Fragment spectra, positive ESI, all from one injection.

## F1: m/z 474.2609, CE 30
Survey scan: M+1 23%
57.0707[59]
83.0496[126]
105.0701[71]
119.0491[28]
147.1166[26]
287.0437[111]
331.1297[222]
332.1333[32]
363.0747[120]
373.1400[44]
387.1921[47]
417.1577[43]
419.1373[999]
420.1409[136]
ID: Low-mass fragments fit 105.0701 C8H9+, 83.0496 C5H7O+. No formula scored well. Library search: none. RT = 370 s

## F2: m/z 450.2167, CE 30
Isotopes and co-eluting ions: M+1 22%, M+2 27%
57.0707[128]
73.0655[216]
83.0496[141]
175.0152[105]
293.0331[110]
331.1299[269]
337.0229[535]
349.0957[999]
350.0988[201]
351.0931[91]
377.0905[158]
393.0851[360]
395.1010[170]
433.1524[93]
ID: Low-mass fragments fit 83.0496 C5H7O+, 73.0655 C4H9O+. No formula scored well. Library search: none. RT = 371 s

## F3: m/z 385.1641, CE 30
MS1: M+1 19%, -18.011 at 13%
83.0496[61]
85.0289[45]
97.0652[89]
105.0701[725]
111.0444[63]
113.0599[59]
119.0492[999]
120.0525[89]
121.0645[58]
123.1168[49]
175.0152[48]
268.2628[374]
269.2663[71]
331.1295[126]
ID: Low-mass fragments fit 113.0599 C6H9O2+, 111.0444 C6H7O2+, 105.0701 C8H9+, 97.0652 C6H9O+, 83.0496 C5H7O+. No formula scored well. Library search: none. RT = 369 s

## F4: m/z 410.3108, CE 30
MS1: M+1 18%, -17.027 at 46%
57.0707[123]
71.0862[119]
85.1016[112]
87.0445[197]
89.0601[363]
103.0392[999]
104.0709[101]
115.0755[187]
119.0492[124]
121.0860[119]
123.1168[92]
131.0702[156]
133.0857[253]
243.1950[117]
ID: Best ion formula, uncertain: C20H44NO7+. The call may need more than this one scan. RT = 372 s.
Peak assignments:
133.0857 C6H13O3+
131.0702 C6H11O3+
121.0860 C5H13O3+
119.0492 C8H7O+
115.0755 C6H11O2+
103.0392 C4H7O3+
89.0601 C4H9O2+
87.0445 C4H7O2+
85.1016 C6H13+
71.0862 C5H11+
57.0707 C4H9+
Ranked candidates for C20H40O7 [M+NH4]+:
2-[2-[2-[2-(2-decoxyethoxy)ethoxy]ethoxy]ethoxy]acetic acid, CCCCCCCCCCOCCOCCOCCOCCOCC(=O)O: 0.44
none of these: 0.56

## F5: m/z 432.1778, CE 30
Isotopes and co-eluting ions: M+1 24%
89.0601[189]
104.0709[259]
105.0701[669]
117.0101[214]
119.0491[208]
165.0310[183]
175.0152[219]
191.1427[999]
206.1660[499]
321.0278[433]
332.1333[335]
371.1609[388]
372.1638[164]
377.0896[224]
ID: Low-mass fragments fit 105.0701 C8H9+, 104.0709 C4H10NO2+, 89.0601 C4H9O2+. Often a marker: 89.0601 (polyethylene glycol unit); isomers are possible. No formula scored well. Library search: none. RT = 370 s

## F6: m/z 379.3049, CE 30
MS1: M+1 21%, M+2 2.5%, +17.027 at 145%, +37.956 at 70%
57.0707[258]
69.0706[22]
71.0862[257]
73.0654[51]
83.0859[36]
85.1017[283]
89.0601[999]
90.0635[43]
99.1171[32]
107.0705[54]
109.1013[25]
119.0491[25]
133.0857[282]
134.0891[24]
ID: Tentatively 2-[2-[2-[2-(2-decoxyethoxy)ethoxy]ethoxy]ethoxy]ethanol, CCCCCCCCCCOCCOCCOCCOCCOCCO or a related isomer (C20H42O6, [M+H]+). Class: Organooxygen compounds. RT = 371 s.
Peak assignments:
133.0857 C6H13O3+
107.0705 C4H11O3+
89.0601 C4H9O2+
85.1017 C6H13+
73.0654 C4H9O+
71.0862 C5H11+
57.0707 C4H9+
Ranked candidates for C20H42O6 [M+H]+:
2-[2-[2-[2-(2-decoxyethoxy)ethoxy]ethoxy]ethoxy]ethanol, CCCCCCCCCCOCCOCCOCCOCCOCCO: 0.62
CCCCCCC(C)CCOCCOCCOCCOCCOCCO: 0.03
none of these: 0.35

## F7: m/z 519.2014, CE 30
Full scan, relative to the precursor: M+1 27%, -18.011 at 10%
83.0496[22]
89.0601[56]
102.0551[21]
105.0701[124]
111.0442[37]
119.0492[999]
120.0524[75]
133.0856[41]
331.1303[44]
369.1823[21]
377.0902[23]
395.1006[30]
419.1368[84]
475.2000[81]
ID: Low-mass fragments fit 105.0701 C8H9+, 89.0601 C4H9O2+. No formula scored well. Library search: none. RT = 372 s

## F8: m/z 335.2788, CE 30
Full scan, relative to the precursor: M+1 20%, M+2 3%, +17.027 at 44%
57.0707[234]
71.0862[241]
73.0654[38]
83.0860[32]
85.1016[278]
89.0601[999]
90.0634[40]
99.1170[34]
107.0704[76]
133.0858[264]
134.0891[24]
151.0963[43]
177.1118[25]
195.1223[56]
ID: Tentatively 2-[2-[2-(2-decoxyethoxy)ethoxy]ethoxy]ethanol, CCCCCCCCCCOCCOCCOCCOCCO or a related isomer (C18H38O5, [M+H]+). Class: Organooxygen compounds. RT = 372 s.
Peak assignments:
195.1223 C8H19O5+
151.0963 C6H15O4+
107.0704 C4H11O3+
85.1016 C6H13+
71.0862 C5H11+
57.0707 C4H9+
Ranked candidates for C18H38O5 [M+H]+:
2-[2-[2-(2-decoxyethoxy)ethoxy]ethoxy]ethanol, CCCCCCCCCCOCCOCCOCCOCCO: 0.70
none of these: 0.30

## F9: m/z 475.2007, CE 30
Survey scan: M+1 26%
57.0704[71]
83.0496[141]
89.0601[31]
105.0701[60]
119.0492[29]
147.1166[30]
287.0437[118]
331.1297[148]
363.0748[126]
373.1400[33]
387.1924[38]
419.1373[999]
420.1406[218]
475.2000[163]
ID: Low-mass fragments fit 105.0701 C8H9+, 83.0496 C5H7O+, 57.0704 C4H9+. No formula scored well. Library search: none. RT = 370 s

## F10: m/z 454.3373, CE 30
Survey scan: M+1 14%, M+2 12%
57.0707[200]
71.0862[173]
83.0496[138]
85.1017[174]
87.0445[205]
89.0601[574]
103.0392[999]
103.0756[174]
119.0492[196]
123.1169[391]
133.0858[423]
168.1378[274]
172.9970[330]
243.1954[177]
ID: Best ion formula, uncertain: C22H48NO8+. The call may need more than this one scan. RT = 371 s.
Peak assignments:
243.1954 C14H27O3+
168.1378 C10H18NO+
133.0858 C6H13O3+
119.0492 C8H7O+
103.0756 C5H11O2+
103.0392 C4H7O3+
89.0601 C4H9O2+
87.0445 C4H7O2+
85.1017 C6H13+
83.0496 C5H7O+
71.0862 C5H11+
57.0707 C4H9+

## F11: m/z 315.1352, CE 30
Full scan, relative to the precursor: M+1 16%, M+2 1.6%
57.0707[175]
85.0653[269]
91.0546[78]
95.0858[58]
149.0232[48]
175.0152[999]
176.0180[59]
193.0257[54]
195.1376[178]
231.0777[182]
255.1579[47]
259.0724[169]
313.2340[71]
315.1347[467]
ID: Neutral losses: C4H8 to 259.0724. Low-mass fragments fit 95.0858 C7H11+, 91.0546 C7H7+, 85.0653 C5H9O+. No formula scored well. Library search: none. RT = 369 s

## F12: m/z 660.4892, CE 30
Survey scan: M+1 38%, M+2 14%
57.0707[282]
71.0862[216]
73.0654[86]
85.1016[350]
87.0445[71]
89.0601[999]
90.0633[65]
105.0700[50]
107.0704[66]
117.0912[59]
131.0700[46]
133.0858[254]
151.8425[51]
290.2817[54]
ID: Tentatively CCCCCCCCCCOCCOCCOCCOCCOCCOCCOCCOCCOCCOCCOCCO or a related isomer (C32H66O12, [M+NH4]+). Class: Organooxygen compounds. RT = 373 s.
Peak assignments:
133.0858 C6H13O3+
131.0700 C6H11O3+
117.0912 C6H13O2+
107.0704 C4H11O3+
105.0700 C8H9+
89.0601 C4H9O2+
87.0445 C4H7O2+
85.1016 C6H13+
73.0654 C4H9O+
71.0862 C5H11+
57.0707 C4H9+
Ranked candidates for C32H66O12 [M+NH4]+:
CCCCCCCCCCOCCOCCOCCOCCOCCOCCOCCOCCOCCOCCOCCO: 0.60
none of these: 0.40

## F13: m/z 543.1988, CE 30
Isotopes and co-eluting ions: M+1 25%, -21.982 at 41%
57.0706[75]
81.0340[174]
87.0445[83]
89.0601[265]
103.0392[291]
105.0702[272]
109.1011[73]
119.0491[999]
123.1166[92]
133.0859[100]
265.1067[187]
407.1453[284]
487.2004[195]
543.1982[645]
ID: Low-mass fragments fit 133.0859 C6H13O3+, 109.1011 C8H13+, 105.0702 C8H9+, 103.0392 C4H7O3+, 89.0601 C4H9O2+, 87.0445 C4H7O2+, 81.0340 C5H5O+. Often a marker: 89.0601 (polyethylene glycol unit); isomers are possible. No formula scored well. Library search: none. RT = 370 s

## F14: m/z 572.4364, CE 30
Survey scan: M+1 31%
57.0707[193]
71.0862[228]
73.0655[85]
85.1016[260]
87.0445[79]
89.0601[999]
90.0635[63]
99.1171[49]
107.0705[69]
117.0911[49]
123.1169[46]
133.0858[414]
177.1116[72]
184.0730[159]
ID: Tentatively CCCCCCCCCCOCCOCCOCCOCCOCCOCCOCCOCCOCCO or a related isomer (C28H58O10, [M+NH4]+). Class: Organooxygen compounds. RT = 373 s.
Peak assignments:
184.0730 C9H12O4+•
177.1116 C8H17O4+
133.0858 C6H13O3+
117.0911 C6H13O2+
107.0705 C4H11O3+
99.1171 C7H15+
89.0601 C4H9O2+
87.0445 C4H7O2+
85.1016 C6H13+
73.0655 C4H9O+
71.0862 C5H11+
57.0707 C4H9+
Ranked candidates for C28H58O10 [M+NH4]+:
CCCCCCCCCCOCCOCCOCCOCCOCCOCCOCCOCCOCCO: 0.52
CC(C)CCCCCCCOCCOCCOCCOCCOCCOCCOCCOCCOCCO: 0.04
none of these: 0.44

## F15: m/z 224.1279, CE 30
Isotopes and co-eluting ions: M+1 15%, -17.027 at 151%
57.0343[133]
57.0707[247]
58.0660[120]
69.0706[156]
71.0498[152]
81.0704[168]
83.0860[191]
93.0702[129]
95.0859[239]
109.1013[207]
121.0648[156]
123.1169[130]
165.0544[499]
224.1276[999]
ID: Best ion formula, uncertain: C12H18NO3+. RT = 372 s.
Peak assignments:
224.1276 precursor
165.0544 C9H9O3+
121.0648 C8H9O+
109.1013 C8H13+
95.0859 C7H11+
93.0702 C7H9+
83.0860 C6H11+
81.0704 C6H9+
71.0498 C4H7O+
69.0706 C5H9+
58.0660 C3H8N+
57.0707 C4H9+
57.0343 C3H5O+

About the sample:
Organism: Cricetulus griseus
Acquired on: Thermo Q Exactive Orbitrap
Material: Golgi membrane from CHO cells
Extract: acidified chloroform/methanol (1:2)
Sample: Golgi membrane sample; chromatography: Reversed phase; ACQUITY BEH C8 column (2.1 × 100 mm, 1.7 µm)
Dataset: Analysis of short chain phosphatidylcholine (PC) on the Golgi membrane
